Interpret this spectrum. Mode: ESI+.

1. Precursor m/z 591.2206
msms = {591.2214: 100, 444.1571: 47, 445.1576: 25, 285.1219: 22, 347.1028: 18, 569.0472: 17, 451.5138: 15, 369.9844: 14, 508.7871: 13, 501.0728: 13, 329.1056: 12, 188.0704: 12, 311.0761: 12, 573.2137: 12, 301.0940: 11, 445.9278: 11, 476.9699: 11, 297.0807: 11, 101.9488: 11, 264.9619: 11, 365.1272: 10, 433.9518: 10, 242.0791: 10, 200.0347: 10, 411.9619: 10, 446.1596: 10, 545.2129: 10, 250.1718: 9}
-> Losses from the precursor: CH2O2 to 545.2129, C6H10O4 to 445.1576. Retention 370 s.

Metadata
Sample origin: Actinomyces bovis
Acquired on: maXis
Preparation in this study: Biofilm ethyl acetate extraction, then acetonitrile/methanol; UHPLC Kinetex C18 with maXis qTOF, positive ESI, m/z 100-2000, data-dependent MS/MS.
Sample metadata: material: biofilm extract
Title: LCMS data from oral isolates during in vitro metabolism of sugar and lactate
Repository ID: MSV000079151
